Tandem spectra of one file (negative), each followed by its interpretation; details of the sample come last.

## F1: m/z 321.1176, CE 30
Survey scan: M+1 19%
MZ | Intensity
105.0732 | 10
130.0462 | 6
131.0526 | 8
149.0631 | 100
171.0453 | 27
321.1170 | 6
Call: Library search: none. Tentative formulas, best first: C17H21O4S- 0.13. Eluted at 532 s.

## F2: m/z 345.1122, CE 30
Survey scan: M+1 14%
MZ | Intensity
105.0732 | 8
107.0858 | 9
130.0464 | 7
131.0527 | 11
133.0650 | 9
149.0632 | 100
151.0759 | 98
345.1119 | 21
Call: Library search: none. No confident formula. Eluted at 533 s.

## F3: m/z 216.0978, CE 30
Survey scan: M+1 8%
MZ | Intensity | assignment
70.0281 | 5 | C3H4NO-
88.0388 | 100 | C3H6NO2-
101.0705 | 5 | C4H9N2O-
127.0503 | 8 | C5H7N2O2-
154.0973 | 8 | C7H12N3O-
155.0810 | 13 | C7H11N2O2-
199.0710 | 6 | C8H11N2O4-
216.0977 | 58 | C8H14N3O4- precursor
Call: Tentatively H-Gln-Ala-OH, CC(NC(=O)C(N)CCC(N)=O)C(=O)O or a related isomer (C8H15N3O4, [M-H]-). Class: Carboxylic acids and derivatives. Eluted at 533 s.
Ranked candidates for C8H15N3O4 [M-H]-: H-Gln-Ala-OH, CC(NC(=O)C(N)CCC(N)=O)C(=O)O: 0.68; 2,4-diamino-2-(3-amino-3-oxopropyl)-3-oxopentanoic acid, CC(N)C(=O)C(N)(CCC(N)=O)C(=O)O: 0.03; not listed: 0.29

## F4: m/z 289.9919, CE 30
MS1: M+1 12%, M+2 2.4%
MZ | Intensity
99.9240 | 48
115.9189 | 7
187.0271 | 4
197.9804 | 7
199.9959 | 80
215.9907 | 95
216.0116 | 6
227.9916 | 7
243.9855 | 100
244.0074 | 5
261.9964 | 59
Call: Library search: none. Tentative formulas, best first: C13H8NO3S2- 0.58. If C13H8NO3S2-: fragments: 261.9964 C12H8NO2S2-, 216.0116 C11H6NO2S-, 215.9907 C11H6NS2-. Precursor loses CO to 261.9964, CH2O2 to 243.9855, C2H2O3 to 215.9907. Eluted at 533 s.

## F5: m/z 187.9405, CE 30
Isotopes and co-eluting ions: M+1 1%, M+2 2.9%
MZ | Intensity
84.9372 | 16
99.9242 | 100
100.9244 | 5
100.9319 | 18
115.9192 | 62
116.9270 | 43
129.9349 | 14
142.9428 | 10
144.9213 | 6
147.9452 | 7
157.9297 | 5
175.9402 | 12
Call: Likely inorganic or metal-containing ion. Eluted at 533 s.

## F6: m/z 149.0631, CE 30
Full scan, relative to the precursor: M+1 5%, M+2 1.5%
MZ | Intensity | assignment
105.0733 | 100 | C5H13S-
130.0461 | 20 | 
131.0525 | 17 | C6H11OS-
149.0633 | 22 | C6H13O2S- precursor
Call: Tentative composition C6H13O2S-. This scan alone may not settle the call. Eluted at 534 s.

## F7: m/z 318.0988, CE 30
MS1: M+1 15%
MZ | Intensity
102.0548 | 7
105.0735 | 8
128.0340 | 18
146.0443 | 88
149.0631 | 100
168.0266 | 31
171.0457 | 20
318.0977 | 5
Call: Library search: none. Tentative formulas, best first: C13H20NO6S- 0.59. Top candidate: [M-H]- of C13H21NO6S. If C13H20NO6S-: fragments: 171.0457 C8H11O2S-, 168.0266 C7H6NO4-, 149.0631 C6H13O2S-, 146.0443 C5H8NO4-, 128.0340 C5H6NO3-, 105.0735 C5H13S-, 102.0548 C4H8NO2-. Eluted at 534 s.

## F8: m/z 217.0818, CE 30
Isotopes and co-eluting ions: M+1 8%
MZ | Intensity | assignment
88.0388 | 100 | C3H6NO2-
105.0736 | 4 | 
128.0338 | 12 | C5H6NO3-
129.1020 | 7 | C6H13N2O-
131.0528 | 4 | 
149.0633 | 31 | 
155.0811 | 23 | C7H11N2O2-
171.0449 | 13 | 
199.0709 | 45 | C8H11N2O4-
217.0815 | 16 | C8H13N2O5- precursor
Call: Likely Alanine glutamate, CC(N)C(=O)NC(CCC(=O)O)C(=O)O or a close isomer (C8H14N2O5, [M-H]-). Class: Carboxylic acids and derivatives. Eluted at 534 s.
Ranked candidates for C8H14N2O5 [M-H]-: Alanine glutamate, CC(N)C(=O)NC(CCC(=O)O)C(=O)O: 0.72; not listed: 0.28

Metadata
Sample origin: Homo sapiens
Mass spectrometer: Thermo Q Exactive Plus Orbitrap
Preparation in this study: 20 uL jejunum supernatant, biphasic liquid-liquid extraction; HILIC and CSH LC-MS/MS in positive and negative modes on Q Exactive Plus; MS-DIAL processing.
This injection: time: time point 19; method: HILIC, negative mode; material: jejunum lumen supernatant; factor: Time point 19
Study: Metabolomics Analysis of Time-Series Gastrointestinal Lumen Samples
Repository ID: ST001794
